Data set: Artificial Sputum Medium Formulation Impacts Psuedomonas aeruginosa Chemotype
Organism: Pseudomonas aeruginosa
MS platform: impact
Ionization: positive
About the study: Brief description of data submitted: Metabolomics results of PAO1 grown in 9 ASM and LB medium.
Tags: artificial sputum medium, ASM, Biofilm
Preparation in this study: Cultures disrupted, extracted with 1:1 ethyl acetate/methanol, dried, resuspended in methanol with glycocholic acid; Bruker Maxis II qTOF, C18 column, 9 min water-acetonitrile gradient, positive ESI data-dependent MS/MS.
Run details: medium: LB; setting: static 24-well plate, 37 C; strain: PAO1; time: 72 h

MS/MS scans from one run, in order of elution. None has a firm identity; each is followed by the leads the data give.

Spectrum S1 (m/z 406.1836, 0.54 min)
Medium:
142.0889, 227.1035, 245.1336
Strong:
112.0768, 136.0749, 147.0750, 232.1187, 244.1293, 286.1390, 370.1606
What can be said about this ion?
No confident match or formula.

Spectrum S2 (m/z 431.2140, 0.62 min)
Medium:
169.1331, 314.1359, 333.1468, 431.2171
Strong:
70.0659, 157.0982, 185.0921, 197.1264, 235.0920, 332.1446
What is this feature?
Small ions: 169.1331 C9H17N2O+.

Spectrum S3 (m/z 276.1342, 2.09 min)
Weak:
103.0549 [C8H7+], 158.9384
Medium:
84.0446 [C4H6NO+], 98.9746, 121.0846, 132.9594, 173.9617, 186.0914 [C12H12NO+], 231.1110
Strong:
120.0802 [C8H10N+]
Best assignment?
Ion C14H18N3O3+, likely [M+H]+ of C14H17N3O3; structure open. This scan alone may not settle the call. (p = 0.72)

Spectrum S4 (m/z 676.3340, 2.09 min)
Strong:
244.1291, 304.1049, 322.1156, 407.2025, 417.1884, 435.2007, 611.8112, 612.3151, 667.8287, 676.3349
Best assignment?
Tentative formulas, best first: C39H47N3NaO6+, score 0.09.

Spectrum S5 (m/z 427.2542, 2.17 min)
Medium:
98.0600 [C5H8NO+], 167.0808 [C8H11N2O2+], 195.1124 [C10H15N2O2+], 315.1731
Strong:
70.0670, 126.0542 [C6H8NO2+], 183.1481 [C10H19N2O+], 211.1428 [C11H19N2O2+], 217.1183 [C9H17N2O4+], 314.1704 [C14H24N3O5+]
Which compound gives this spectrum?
Ion C20H35N4O6+, likely [M+H]+ of C20H34N4O6; structure open. Likely class: Polypeptides. This scan alone may not settle the call. (p = 0.88)

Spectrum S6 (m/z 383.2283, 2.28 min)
Medium:
86.0965 [C5H12N+], 156.0843, 230.1594, 270.1411, 286.1771, 383.2285 [C18H31N4O5+ precursor]
Strong:
70.0663, 127.0873 [C6H11N2O+], 155.0821 [C7H11N2O2+], 229.1545 [C11H21N2O3+]
Identity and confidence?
Ion C18H31N4O5+, likely [M+H]+ of C18H30N4O5; structure open. Likely class: Polypeptides. This scan alone may not settle the call. (p = 0.92)

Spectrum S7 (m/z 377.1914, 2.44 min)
Medium:
70.0665, 142.0872, 196.0961 [C10H14NO3+], 214.1076 [C10H16NO4+], 258.1533
Strong:
112.0757 [C6H10NO+], 215.1388 [C10H19N2O3+], 232.1172 [C10H18NO5+], 257.1485 [C12H21N2O4+], 341.1702 [C16H25N2O6+]
Identity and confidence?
Ion C16H29N2O8+, likely [M+H]+ of C16H28N2O8; structure open. (p = 0.73)

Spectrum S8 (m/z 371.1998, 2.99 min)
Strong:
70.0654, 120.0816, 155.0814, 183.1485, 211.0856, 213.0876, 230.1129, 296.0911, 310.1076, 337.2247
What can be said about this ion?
Small ions: 155.0814 C7H11N2O2+, 70.0654 C4H8N+. Commonly read as 70.0654 (proline immonium), though other structures fit.

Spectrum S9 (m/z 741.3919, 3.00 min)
Medium:
155.0810 [C7H11N2O2+], 217.1324 [C13H17N2O+], 337.2229, 365.2175, 485.2946, 594.3245 [C27H44N7O8+]
Strong:
230.1129 [C9H16N3O4+], 484.2915, 512.2873, 741.3936 [C36H53N8O9+ precursor]
Which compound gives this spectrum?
Ion C36H53N8O9+, likely [M+H]+ of C36H52N8O9; structure open. (p = 0.85).
Chance of each structure for C36H52N8O9 [M+H]+: CCC(C)C(NC(=O)C1CCCN1C(=O)CNC(=O)C1CCCN1C(=O)C(N)Cc1ccccc1)C(=O)N1CCCC1C(=O)NC(CC(N)=O)C(=O)O 0.47; not listed 0.53

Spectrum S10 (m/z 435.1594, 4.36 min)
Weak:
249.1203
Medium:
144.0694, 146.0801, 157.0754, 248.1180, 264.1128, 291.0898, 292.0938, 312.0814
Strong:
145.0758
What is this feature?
Small ions: 157.0754 C10H9N2+, 145.0758 C9H9N2+.

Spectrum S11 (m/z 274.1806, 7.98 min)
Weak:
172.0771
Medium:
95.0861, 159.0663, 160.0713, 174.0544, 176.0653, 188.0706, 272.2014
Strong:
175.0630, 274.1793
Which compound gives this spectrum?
Best ion formula, uncertain: C17H24NO2+. This scan alone may not settle the call.

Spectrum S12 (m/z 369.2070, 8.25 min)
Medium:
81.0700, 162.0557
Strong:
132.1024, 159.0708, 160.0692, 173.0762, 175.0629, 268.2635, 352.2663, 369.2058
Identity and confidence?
Small ions: 132.1024 C6H14NO2+, 81.0700 C6H9+.

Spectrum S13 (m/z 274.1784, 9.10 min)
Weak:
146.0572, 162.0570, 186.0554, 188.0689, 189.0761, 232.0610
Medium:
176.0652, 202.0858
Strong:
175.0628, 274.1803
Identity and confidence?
The ion is C17H24NO2+. This scan alone may not settle the call.

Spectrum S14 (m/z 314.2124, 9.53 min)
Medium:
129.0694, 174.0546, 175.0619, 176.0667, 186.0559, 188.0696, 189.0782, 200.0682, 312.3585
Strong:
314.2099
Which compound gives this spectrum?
Small ions: 129.0694 C10H9+.

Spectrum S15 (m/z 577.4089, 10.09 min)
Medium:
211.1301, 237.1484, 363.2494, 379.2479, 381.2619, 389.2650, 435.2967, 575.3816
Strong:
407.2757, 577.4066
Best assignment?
No confident match or formula.
